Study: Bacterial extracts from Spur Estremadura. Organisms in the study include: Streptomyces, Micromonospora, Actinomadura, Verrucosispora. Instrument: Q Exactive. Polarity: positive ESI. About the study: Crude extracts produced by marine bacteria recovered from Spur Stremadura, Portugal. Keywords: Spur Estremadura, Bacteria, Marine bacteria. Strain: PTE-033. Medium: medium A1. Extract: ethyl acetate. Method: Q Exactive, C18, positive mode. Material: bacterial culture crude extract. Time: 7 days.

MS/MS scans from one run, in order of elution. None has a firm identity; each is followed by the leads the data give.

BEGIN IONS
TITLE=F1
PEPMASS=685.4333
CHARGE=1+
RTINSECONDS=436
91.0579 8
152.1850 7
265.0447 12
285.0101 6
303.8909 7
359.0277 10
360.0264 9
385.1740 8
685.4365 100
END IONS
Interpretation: Composition C42H63NaO4P+; not identified further. This ion alone may not settle the call.

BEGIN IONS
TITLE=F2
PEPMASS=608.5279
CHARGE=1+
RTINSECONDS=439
89.0604 4
153.0542 6 C8H9O3+
181.0499 8 C9H9O4+
191.1067 4 C12H15O2+
209.1172 84 C12H17O3+
237.1120 100 C13H17O4+
293.1743 26 C17H25O4+
507.4033 14 C31H55O5+
563.4650 13 C35H63O5+ (loss of C2H7N)
END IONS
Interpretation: Best ion formula, uncertain: C37H70NO5+. Confidence 0.59.

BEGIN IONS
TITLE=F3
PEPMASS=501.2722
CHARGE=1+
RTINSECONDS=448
128.1253 4
136.0508 4
385.1801 11
483.2625 13 C29H36N2NaO3+ (loss of H2O)
501.2720 100 C29H38N2NaO4+ (precursor)
END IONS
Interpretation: [M+Na]+ of C29H38N2O4, probably Ikarugamycin, CCC1C(C)CC2C1C=CC1C3CC=CC(=O)NCCCc4[nH]c(O)c(c4O)C(=O)C=CC3CC12. This ion alone may not settle the call. Confidence 0.78.

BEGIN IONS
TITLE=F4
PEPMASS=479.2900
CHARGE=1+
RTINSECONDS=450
109.1014 43 C8H13+
139.0866 72 C7H11N2O+
164.0701 27 C9H10NO2+
181.0975 29 C9H13N2O2+
183.0765 44 C8H11N2O3+
193.0976 28 C10H13N2O2+
253.1950 48 C19H25+
263.1795 38 C20H23+
279.1744 33 C20H23O+
281.1900 39 C20H25O+
305.1903 30 C22H25O+
443.2683 31 C29H35N2O2+ (loss of 2 H2O)
461.2805 64 C29H37N2O3+ (loss of H2O)
479.2896 100 C29H39N2O4+ (precursor)
END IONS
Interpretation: [M+H]+ of C29H38N2O4, probably Ikarugamycin, CCC1C(C)CC2C1C=CC1C3CC=CC(=O)NCCCc4[nH]c(O)c(c4O)C(=O)C=CC3CC12. Confidence 0.83.
Chance of each structure for C29H38N2O4 [M+H]+: Ikarugamycin, CCC1C(C)CC2C1C=CC1C3CC=CC(=O)NCCCc4[nH]c(O)c(c4O)C(=O)C=CC3CC12 (83%) | pactamide C, CCC1CC2CC3C=CC=CC(=O)NCCCC4NC(=O)C(=C4O)C(=O)C=CC=CCC3C2C1C (5%) | something else (12%)

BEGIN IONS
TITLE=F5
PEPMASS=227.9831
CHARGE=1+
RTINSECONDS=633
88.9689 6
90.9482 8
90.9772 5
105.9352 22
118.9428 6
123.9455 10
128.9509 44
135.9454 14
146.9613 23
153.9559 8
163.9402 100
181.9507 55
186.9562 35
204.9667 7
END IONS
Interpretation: Reads as inorganic or metal-containing ion. Confidence 0.80.

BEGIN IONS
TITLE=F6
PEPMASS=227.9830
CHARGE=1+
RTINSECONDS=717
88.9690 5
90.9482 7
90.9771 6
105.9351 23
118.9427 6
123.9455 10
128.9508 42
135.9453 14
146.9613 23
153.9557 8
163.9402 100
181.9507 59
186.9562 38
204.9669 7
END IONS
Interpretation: Reads as inorganic or metal-containing ion. Confidence 0.80.
